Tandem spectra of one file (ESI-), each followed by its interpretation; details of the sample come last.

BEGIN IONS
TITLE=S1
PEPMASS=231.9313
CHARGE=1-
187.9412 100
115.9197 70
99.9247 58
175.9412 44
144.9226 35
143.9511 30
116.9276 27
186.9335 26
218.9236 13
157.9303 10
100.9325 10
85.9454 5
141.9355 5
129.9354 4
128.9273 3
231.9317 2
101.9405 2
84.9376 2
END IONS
Reads as inorganic or metal-containing ion. (p = 0.80). Elutes at 7.5 min. Energy setting: 25.

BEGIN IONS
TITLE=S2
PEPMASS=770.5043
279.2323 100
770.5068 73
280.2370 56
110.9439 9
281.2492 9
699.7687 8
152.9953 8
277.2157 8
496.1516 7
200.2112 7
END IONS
Ion formula probably C42H74O10P-. Elutes at 7.5 min. Energy setting: 25.

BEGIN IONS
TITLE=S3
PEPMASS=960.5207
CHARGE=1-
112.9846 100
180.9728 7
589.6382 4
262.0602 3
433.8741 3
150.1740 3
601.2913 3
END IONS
Ion formula probably C49H78F3NO12P-. This ion alone may not settle the call. (p = 0.84). Elutes at 7.2 min. Energy setting: 25.

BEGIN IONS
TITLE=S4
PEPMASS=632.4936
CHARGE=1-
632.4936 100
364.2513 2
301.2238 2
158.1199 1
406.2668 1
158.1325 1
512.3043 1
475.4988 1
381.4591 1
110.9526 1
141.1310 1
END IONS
Ion formula probably C35H70NO6S-. This scan alone may not settle the call. Elutes at 7.3 min. Energy setting: 25.

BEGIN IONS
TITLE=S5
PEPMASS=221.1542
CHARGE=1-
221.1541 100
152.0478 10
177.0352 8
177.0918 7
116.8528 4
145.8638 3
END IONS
Ion formula C14H21O2-; adduct and structure open. Possibly formed in the source. Elutes at 7.4 min. Energy setting: 25.

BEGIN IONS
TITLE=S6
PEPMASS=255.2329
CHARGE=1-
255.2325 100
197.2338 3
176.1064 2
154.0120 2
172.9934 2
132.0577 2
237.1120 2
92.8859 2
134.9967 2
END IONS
Ion formula probably C16H31O2-. Possibly formed in the source. Elutes at 7.3 min. Energy setting: 25.

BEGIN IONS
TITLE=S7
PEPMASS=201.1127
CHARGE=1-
201.1128 100 C10H17O4- (precursor)
139.1118 25 C9H15O-
183.1022 15 C10H15O3-
158.8920 13
157.0862 13 C8H13O3-
139.0755 5 C8H11O2-
99.9248 5
183.0644 5
97.0284 5
110.9428 4
160.1520 3
END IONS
Ion formula C10H17O4-; adduct and structure open. This scan alone may not settle the call. (p = 0.90). Elutes at 7.1 min. Energy setting: 25.

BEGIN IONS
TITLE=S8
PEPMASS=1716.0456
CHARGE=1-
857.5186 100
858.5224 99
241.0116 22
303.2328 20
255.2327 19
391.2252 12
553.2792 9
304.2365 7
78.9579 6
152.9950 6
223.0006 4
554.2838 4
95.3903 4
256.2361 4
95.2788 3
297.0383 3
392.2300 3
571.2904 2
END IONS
Ion formula C90H157O26P2-; adduct and structure open. This ion alone may not settle the call. Much of the strong signal is not assigned to this ion. Elutes at 7.5 min. Energy setting: 25.

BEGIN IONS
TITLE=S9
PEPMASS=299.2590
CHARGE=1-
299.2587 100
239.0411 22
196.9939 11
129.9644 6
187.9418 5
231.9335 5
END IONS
Ion formula probably C18H35O3-. Elutes at 7.2 min. Energy setting: 25.

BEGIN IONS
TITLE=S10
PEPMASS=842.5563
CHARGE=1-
782.5328 100 C43H77NO9P-
293.2121 69 C18H29O3-
281.2475 27 C18H33O2-
319.2281 25 C20H31O3-
255.2328 24 C16H31O2-
506.3272 23
301.2180 20
480.3110 8
279.2343 8
719.1301 7
453.3930 7
153.9280 7
228.7379 7
496.7011 6
378.7867 6
160.8001 6
217.2067 5
255.7889 5
END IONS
Tentatively the lipid PC 36:4;O (C44H80NO9P, [M+HCOO]-). (p = 0.69). Elutes at 7.3 min. Energy setting: 25.

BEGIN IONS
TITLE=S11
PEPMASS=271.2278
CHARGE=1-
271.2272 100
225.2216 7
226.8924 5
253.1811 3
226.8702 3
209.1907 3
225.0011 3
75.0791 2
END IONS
Ion formula probably C16H31O3-. Elutes at 7.1 min. Energy setting: 25.

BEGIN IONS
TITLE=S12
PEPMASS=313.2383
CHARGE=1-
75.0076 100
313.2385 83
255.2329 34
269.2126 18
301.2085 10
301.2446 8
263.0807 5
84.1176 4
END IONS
Likely formula C18H34O4 ([M-H]-, ion C18H33O4-). Elutes at 7.2 min. Energy setting: 25.

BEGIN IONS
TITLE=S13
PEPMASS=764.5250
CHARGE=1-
279.2329 100 C18H31O2-
277.2173 34 C18H29O2-
764.5246 27 C43H75NO8P- (precursor)
502.2910 5
224.0691 2
END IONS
Likely formula C43H76NO8P ([M-H]-, ion C43H75NO8P-). (p = 0.95). Elutes at 7.2 min. Energy setting: 25.
Ranked candidates for C43H76NO8P [M-H]-: CCC=CCC=CCC=CCCCCCCCC(=O)OCC(COP(=O)(O)OCCN(C)C)OC(=O)CCCCCCCC=CCC=CCCCCC: 0.30; other: 0.70

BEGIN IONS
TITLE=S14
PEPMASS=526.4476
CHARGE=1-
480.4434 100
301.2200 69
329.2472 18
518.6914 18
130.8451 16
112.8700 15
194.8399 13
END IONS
Ion formula C31H60NO5-; adduct and structure open. Much of the strong signal is not assigned to this ion. Elutes at 7.4 min. Energy setting: 25.

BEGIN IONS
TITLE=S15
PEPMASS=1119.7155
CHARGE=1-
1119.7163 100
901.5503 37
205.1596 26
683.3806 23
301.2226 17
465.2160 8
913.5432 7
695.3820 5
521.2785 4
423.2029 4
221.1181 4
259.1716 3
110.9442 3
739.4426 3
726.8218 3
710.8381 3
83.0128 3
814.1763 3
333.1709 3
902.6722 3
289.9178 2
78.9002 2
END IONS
Likely formula C69H100O12 ([M-H]-, ion C69H99O12-). Elutes at 7.5 min. Energy setting: 25.

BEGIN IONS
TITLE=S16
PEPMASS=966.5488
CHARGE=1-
112.9845 100 C2H2NaO4-
80.9158 5
881.5234 5
600.1571 5
107.8901 4
242.8196 4
277.0856 4
148.9625 4
END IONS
Ion formula probably C52H82NNaO12P-. This ion alone may not settle the call. (p = 0.70). Elutes at 7.3 min. Energy setting: 25.

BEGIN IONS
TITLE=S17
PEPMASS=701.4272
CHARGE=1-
655.4227 100 C39H59O8-
301.2025 23 C16H29O5-
633.4932 22
437.2547 19 C24H37O7-
301.2424 19
696.6562 13
563.6614 13
110.9399 11
400.8130 10
195.1762 9 C13H23O-
END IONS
Ion formula probably C40H61O10-. This scan alone may not settle the call. (p = 0.74). Elutes at 7.3 min. Energy setting: 25.

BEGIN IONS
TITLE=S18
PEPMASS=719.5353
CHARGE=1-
659.5140 100 C36H72N2O6P-
168.0423 11 C4H11NO4P-
78.9579 2
END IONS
Probably SM 32:1;O2, C37H75N2O6P, as [M+HCOO]-. (p = 0.87). Elutes at 7.1 min. Energy setting: 25.

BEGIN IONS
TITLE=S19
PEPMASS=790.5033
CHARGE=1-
790.5049 100 C44H73NO9P- (precursor)
327.2329 96 C22H31O2-
255.2327 68 C16H31O2-
283.2430 43 C21H31-
480.2737 12
229.1956 6 C17H25-
168.0065 6 C3H7NO5P-
229.8530 3
152.9946 3
609.1143 3
144.9137 3
301.2090 3
652.6616 3
462.2674 3
END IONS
Likely formula C44H74NO9P ([M-H]-, ion C44H73NO9P-). (p = 0.86). Elutes at 7.4 min. Energy setting: 25.
Ranked candidates for C44H74NO9P [M-H]-: CCC=CCC=CCC=CCC=CCC=CCC=CCCC(=O)OC(COC(=O)CCCCCCCCCCCCCCC)COP(=O)(O)OCCNC=O (in silico): 0.09; CCC=CCC=CCC=CCC=CCC=CCC=CCCC(=O)OCC(COP(=O)(O)OCCNC(=O)CCCCCCCCCCCCC)OC(=O)CC: 0.03; other: 0.88

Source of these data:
Organism or sample type: Mus musculus
MS platform: Thermo Q Exactive Plus Orbitrap
Material: liver
Treatment: 24 h fasting, no NAC
Method: negative mode, reversed phase C18
Genotype: wild type
Run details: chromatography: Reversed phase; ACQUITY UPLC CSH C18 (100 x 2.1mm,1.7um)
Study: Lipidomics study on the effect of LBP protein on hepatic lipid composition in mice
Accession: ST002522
